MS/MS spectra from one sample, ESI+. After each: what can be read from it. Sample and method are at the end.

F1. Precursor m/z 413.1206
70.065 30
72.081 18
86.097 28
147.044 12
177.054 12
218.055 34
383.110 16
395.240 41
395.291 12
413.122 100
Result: Mass differences fit CH2O to 383.110. By mass alone: 86.097 C5H12N+, 72.081 C4H10N+, 70.065 C4H8N+. Often a marker: 86.097 (leucine or isoleucine immonium), 70.065 (proline immonium); isomers are possible. RT 211 s.

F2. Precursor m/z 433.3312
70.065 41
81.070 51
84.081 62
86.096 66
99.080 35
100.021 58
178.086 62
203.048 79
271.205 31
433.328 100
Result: By mass alone: 99.080 C6H11O+, 86.096 C5H12N+, 84.081 C5H10N+, 81.070 C6H9+, 70.065 C4H8N+. Often a marker: 86.096 (leucine or isoleucine immonium), 84.081 (lysine or pipecolate immonium), 70.065 (proline immonium); isomers are possible. RT 217 s.

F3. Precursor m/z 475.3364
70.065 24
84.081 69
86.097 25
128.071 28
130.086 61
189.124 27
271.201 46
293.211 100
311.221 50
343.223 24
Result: Best ion formula, uncertain: C24H47N2O7+. (p = 0.59). RT 206 s.
Peak assignments: 343.223: C17H31N2O5+; 311.221: C18H31O4+; 271.201: C14H27N2O3+; 130.086: C6H12NO2+; 128.071: C6H10NO2+; 86.097: C5H12N+; 84.081: C5H10N+; 70.065: C4H8N+

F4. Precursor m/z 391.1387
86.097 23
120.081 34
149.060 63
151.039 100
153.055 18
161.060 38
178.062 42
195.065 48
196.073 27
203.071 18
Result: By mass alone: 153.055 C8H9O3+, 120.081 C8H10N+, 86.097 C5H12N+. Often a marker: 120.081 (phenylalanine immonium), 86.097 (leucine or isoleucine immonium); isomers are possible. Ranked ion formulas (unconfirmed): C12H29N2O8P2+ 0.10. RT 211 s.

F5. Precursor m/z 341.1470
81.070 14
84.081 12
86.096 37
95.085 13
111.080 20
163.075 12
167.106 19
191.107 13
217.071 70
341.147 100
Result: Best ion formula, uncertain: C17H22N2NaO4+. Another ion of the same compound would help confirm this. (p = 0.69). RT 213 s.
Peak assignments: 341.147: C17H22N2NaO4+ precursor; 217.071: C10H12NNaO3+•; 191.107: C12H15O2+; 167.106: C10H15O2+; 163.075: C10H11O2+; 111.080: C7H11O+; 95.085: C7H11+; 86.096: C5H12N+; 84.081: C5H10N+; 81.070: C6H9+

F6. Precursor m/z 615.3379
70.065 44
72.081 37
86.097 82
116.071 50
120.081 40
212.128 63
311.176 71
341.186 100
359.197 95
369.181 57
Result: By mass alone: 120.081 C8H10N+, 116.071 C5H10NO2+, 86.097 C5H12N+, 72.081 C4H10N+, 70.065 C4H8N+. Often a marker: 120.081 (phenylalanine immonium), 86.097 (leucine or isoleucine immonium), 70.065 (proline immonium); isomers are possible. Ranked ion formulas (unconfirmed): C32H47N4O8+ 0.18. RT 208 s.

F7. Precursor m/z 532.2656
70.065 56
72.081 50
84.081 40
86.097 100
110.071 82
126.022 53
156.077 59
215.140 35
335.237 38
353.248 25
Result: By mass alone: 156.077 C6H10N3O2+, 110.071 C5H8N3+, 86.097 C5H12N+, 84.081 C5H10N+, 72.081 C4H10N+, 70.065 C4H8N+. Often a marker: 110.071 (histidine immonium), 86.097 (leucine or isoleucine immonium), 84.081 (lysine or pipecolate immonium); isomers are possible. RT 204 s.

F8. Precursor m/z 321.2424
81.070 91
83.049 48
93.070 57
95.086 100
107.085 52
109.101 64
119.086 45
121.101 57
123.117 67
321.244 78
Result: By mass alone: 123.117 C9H15+, 121.101 C9H13+, 119.086 C9H11+, 109.101 C8H13+, 107.085 C8H11+, 95.086 C7H11+, 93.070 C7H9+, 83.049 C5H7O+, 81.070 C6H9+. RT 209 s.

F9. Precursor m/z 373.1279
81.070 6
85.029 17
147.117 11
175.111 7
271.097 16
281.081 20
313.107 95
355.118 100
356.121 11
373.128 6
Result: C20H21O7+; most likely C20H20O7 as [M+H]+. No structure assigned. (p = 0.84). RT 217 s.
Peak assignments: 373.128: C20H21O7+ precursor; 355.118: C20H19O6+; 313.107: C18H17O5+; 281.081: C17H13O4+; 271.097: C16H15O4+; 175.111: C12H15O+; 147.117: C11H15+; 85.029: C4H5O2+; 81.070: C6H9+

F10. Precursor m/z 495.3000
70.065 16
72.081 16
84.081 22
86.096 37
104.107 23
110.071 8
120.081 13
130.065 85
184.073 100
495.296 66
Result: By mass alone: 130.065 C9H8N+, 120.081 C8H10N+, 110.071 C5H8N3+, 104.107 C5H14NO+, 86.096 C5H12N+, 84.081 C5H10N+, 72.081 C4H10N+, 70.065 C4H8N+. Often a marker: 130.065 (indole methylene), 104.107 (choline), 84.081 (lysine or pipecolate immonium); isomers are possible. Ranked ion formulas (unconfirmed): C25H43N4O4S+ 0.37. RT 214 s.

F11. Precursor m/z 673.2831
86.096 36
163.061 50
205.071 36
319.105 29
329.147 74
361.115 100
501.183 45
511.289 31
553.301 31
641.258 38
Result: C34H42N4NaO9+; most likely C34H42N4O9 as [M+Na]+. No structure assigned. (p = 0.77). RT 211 s.
Ranked candidates for C34H42N4O9 [M+Na]+: COC(=O)C1C(=O)c2c([nH]c(CC3NC(=O)C(C)=C3CCO)c2C)C1c1[nH]c(CC2NC(=O)C(CCO)=C2C)c(C)c1CCC(=O)O (in silico): 10%; none of these: 90%
Peak assignments: 641.258: C33H38N4NaO8+; 501.183: C23H30N2NaO9+; 329.147: C16H22N2NaO4+; 86.096: C5H12N+

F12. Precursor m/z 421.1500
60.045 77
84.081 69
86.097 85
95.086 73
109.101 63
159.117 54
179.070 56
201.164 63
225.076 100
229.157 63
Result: By mass alone: 159.117 C12H15+, 109.101 C8H13+, 95.086 C7H11+, 86.097 C5H12N+, 84.081 C5H10N+, 60.045 C2H6NO+. Often a marker: 86.097 (leucine or isoleucine immonium), 84.081 (lysine or pipecolate immonium); isomers are possible. Ranked ion formulas (unconfirmed): C22H21N4O5+ 0.50. RT 218 s.

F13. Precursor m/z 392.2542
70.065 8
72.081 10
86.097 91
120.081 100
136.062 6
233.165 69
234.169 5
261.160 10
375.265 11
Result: Tentatively Phe-Leu-Ile, CCC(C)C(NC(=O)C(CC(C)C)NC(=O)C(N)Cc1ccccc1)C(=O)O or a related isomer (C21H33N3O4, [M+H]+). Likely class: Polypeptides. (p = 0.52). RT 205 s.
Peak assignments: 261.160: C15H21N2O2+; 233.165: C14H21N2O+; 120.081: C8H10N+; 86.097: C5H12N+; 72.081: C4H10N+; 70.065: C4H8N+

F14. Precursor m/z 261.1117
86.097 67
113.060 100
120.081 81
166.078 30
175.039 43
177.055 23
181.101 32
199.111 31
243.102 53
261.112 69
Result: Mass differences fit H2O to 243.102. By mass alone: 120.081 C8H10N+, 113.060 C6H9O2+, 86.097 C5H12N+. Often a marker: 120.081 (phenylalanine immonium), 86.097 (leucine or isoleucine immonium); isomers are possible. RT 212 s.

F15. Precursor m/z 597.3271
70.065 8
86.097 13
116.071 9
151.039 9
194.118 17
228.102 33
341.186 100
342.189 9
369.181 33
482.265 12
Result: By mass alone: 116.071 C5H10NO2+, 86.097 C5H12N+, 70.065 C4H8N+. Ranked ion formulas (unconfirmed): C32H45N4O7+ 0.18. RT 207 s.

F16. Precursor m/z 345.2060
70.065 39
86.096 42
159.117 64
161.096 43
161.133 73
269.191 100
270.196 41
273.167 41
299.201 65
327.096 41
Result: Mass differences fit CH2O2 to 299.201. By mass alone: 161.133 C12H17+, 159.117 C12H15+, 86.096 C5H12N+, 70.065 C4H8N+. Often a marker: 86.096 (leucine or isoleucine immonium), 70.065 (proline immonium); isomers are possible. RT 209 s.

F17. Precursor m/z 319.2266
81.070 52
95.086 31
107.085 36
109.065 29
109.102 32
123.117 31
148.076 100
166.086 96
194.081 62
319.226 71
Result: Ion formula C20H31O3+; adduct and structure open. (p = 1.00). RT 216 s.
Peak assignments: 319.226: C20H31O3+ precursor; 123.117: C9H15+; 109.102: C8H13+; 109.065: C7H9O+; 107.085: C8H11+; 95.086: C7H11+; 81.070: C6H9+

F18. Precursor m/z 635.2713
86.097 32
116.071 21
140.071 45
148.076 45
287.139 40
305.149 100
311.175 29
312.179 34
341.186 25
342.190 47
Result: By mass alone: 140.071 C7H10NO2+, 116.071 C5H10NO2+, 86.097 C5H12N+. Often a marker: 86.097 (leucine or isoleucine immonium); isomers are possible. RT 205 s.

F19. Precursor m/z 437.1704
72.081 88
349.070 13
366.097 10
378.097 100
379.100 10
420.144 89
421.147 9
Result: Best ion formula, uncertain: C24H25N2O6+. (p = 0.82). RT 207 s.
Peak assignments: 420.144: C24H22NO6+; 378.097: C21H16NO6+; 366.097: C20H16NO6+; 349.070: C20H13O6+; 72.081: C4H10N+

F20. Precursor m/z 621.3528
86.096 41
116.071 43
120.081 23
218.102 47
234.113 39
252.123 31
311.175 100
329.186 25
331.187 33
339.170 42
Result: By mass alone: 120.081 C8H10N+, 116.071 C5H10NO2+, 86.096 C5H12N+. Often a marker: 120.081 (phenylalanine immonium), 86.096 (leucine or isoleucine immonium); isomers are possible. Ranked ion formulas (unconfirmed): C36H49N2O7+ 0.24. RT 212 s.

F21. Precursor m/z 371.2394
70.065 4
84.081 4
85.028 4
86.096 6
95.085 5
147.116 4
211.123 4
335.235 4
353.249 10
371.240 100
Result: By mass alone: 95.085 C7H11+, 86.096 C5H12N+, 85.028 C4H5O2+, 84.081 C5H10N+, 70.065 C4H8N+. Often a marker: 86.096 (leucine or isoleucine immonium), 84.081 (lysine or pipecolate immonium), 70.065 (proline immonium); isomers are possible. RT 210 s.

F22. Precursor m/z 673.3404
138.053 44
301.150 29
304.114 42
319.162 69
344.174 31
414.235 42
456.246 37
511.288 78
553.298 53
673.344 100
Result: C32H50N4NaO10+; most likely C32H50N4O10 as [M+Na]+. No structure assigned. Likely class: Carboxylic acids and derivatives. (p = 0.88). RT 206 s.
Ranked candidates for C32H50N4O10 [M+Na]+: CC(C)CC(NC(=O)C(Cc1ccccc1)NCC(=O)C(O)C(O)C(O)CO)C(=O)NC(CC(C)C)C(=O)N1CCCC1C(=O)O (in silico): 6%; CCC(C)C(NC(=O)C(Cc1ccccc1)NCC(=O)C(O)C(O)C(O)CO)C(=O)NC(CC(C)C)C(=O)N1CCCC1C(=O)O (in silico): 3%; CCC(C)C(NC(=O)C(CC(C)C)NC(=O)C(Cc1ccccc1)NCC(=O)C(O)C(O)C(O)CO)C(=O)N1CCCC1C(=O)O (in silico): 3%; none of these: 88%
Peak assignments: 673.344: C32H50N4NaO10+ precursor; 511.288: C26H40N4NaO5+; 456.246: C23H35N3NaO5+; 414.235: C21H33N3NaO4+; 344.174: C20H23N3NaO+; 138.053: C5H9NNaO2+

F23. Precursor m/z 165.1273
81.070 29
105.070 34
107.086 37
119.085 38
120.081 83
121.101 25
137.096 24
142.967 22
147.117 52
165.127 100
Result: Mass differences fit H2O to 147.117, C2H4 to 137.096, C2H6O to 119.085. By mass alone: 147.117 C11H15+, 137.096 C9H13O+, 121.101 C9H13+, 120.081 C8H10N+, 119.085 C9H11+, 107.086 C8H11+, 105.070 C8H9+, 81.070 C6H9+. Often a marker: 120.081 (phenylalanine immonium); isomers are possible. RT 214 s.

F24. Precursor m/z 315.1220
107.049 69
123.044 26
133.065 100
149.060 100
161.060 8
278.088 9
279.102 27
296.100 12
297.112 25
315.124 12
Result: Tentatively 6-Hydroxyenterolactone, O=C1OCC(Cc2cccc(O)c2)C1Cc1cc(O)ccc1O or a related isomer (C18H18O5, [M+H]+). Likely class: Furanoid lignans. (p = 0.52). RT 216 s.
Ranked candidates for C18H18O5 [M+H]+: 5-Hydroxyenterolactone, O=C1OCC(Cc2cccc(O)c2)C1Cc1cc(O)cc(O)c1: 26%; 4'-Hydroxyenterolactone, O=C1OCC(Cc2ccc(O)c(O)c2)C1Cc1cccc(O)c1: 10%; 4-Hydroxyenterolactone, O=C1OCC(Cc2cccc(O)c2)C1Cc1ccc(O)c(O)c1: 8%; 6'-Hydroxyenterolactone, O=C1OCC(Cc2cc(O)ccc2O)C1Cc1cccc(O)c1: 4%; 6-Hydroxyenterolactone, O=C1OCC(Cc2cccc(O)c2)C1Cc1cc(O)ccc1O: 4%; none of these: 48%
Peak assignments: 315.124: C18H19O5+ precursor; 297.112: C18H17O4+; 279.102: C18H15O3+; 161.060: C10H9O2+; 149.060: C9H9O2+; 133.065: C9H9O+; 123.044: C7H7O2+; 107.049: C7H7O+

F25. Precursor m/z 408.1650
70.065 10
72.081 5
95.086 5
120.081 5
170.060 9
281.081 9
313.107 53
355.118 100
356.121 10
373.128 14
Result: C20H26NO8+; most likely C20H22O8 as [M+NH4]+. No structure assigned. (p = 0.72). RT 217 s.
Ranked candidates for C20H22O8 [M+NH4]+: COc1cc(CCC(=O)O)cc(-c2cc(CCC(=O)O)cc(OC)c2O)c1O: 43%; COc1ccc(-c2c(C(=O)O)cc(OC)c(OC)c2OC)c(CCC(=O)O)c1: 5%; none of these: 52%
Peak assignments: 373.128: C20H21O7+; 355.118: C20H19O6+; 313.107: C18H17O5+; 281.081: C17H13O4+; 170.060: C11H8NO+; 95.086: C7H11+

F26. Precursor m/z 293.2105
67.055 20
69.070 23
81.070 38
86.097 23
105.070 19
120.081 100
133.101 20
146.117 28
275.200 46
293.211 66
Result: Mass differences fit H2O to 275.200. By mass alone: 133.101 C10H13+, 105.070 C8H9+, 86.097 C5H12N+, 81.070 C6H9+, 69.070 C5H9+, 67.055 C5H7+. Often a marker: 86.097 (leucine or isoleucine immonium); isomers are possible. RT 203 s.

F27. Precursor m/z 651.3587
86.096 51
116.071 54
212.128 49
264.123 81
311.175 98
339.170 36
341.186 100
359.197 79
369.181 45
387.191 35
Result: Best ion formula, uncertain: C32H51N4O10+. (p = 0.64). RT 205 s.
Peak assignments: 387.191: C21H27N2O5+; 369.181: C21H25N2O4+; 359.197: C20H27N2O4+; 341.186: C20H25N2O3+; 339.170: C20H23N2O3+; 311.175: C19H23N2O2+; 264.123: C14H18NO4+; 212.128: C11H18NO3+; 116.071: C5H10NO2+; 86.096: C5H12N+

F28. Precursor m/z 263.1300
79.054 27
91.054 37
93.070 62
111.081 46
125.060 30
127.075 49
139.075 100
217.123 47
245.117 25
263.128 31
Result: By mass alone: 127.075 C7H11O2+, 111.081 C7H11O+, 93.070 C7H9+, 91.054 C7H7+, 79.054 C6H7+. Often a marker: 91.054 (benzyl or tropylium); isomers are possible. RT 207 s.

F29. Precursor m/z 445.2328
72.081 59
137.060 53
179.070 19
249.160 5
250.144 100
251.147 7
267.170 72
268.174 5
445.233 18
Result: [M+H]+ of C24H32N2O6; best candidate, uncertain: JBIR-94, COc1cc(CCC(=O)NCCCCNC(=O)CCc2ccc(O)c(OC)c2)ccc1O. Likely class: Phenols. (p = 0.70). RT 204 s.
Ranked candidates for C24H32N2O6 [M+H]+: JBIR-94, COc1cc(CCC(=O)NCCCCNC(=O)CCc2ccc(O)c(OC)c2)ccc1O: 70%; none of these: 30%
Peak assignments: 445.233: C24H33N2O6+ precursor; 267.170: C14H23N2O3+; 250.144: C14H20NO3+; 249.160: C14H21N2O2+; 179.070: C10H11O3+; 137.060: C8H9O2+; 72.081: C4H10N+

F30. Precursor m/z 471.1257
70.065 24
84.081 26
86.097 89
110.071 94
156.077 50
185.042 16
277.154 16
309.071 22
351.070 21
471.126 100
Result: By mass alone: 110.071 C5H8N3+, 86.097 C5H12N+, 84.081 C5H10N+, 70.065 C4H8N+. Often a marker: 110.071 (histidine immonium), 86.097 (leucine or isoleucine immonium), 84.081 (lysine or pipecolate immonium); isomers are possible. RT 203 s.

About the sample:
Organism or sample type: Homo sapiens
Acquired on: Q Exactive
Preparation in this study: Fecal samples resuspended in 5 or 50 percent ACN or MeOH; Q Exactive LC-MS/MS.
Material: feces
Extract: 50% acetonitrile
Study: Fecal characterization test dataset
Tags: feces
Repository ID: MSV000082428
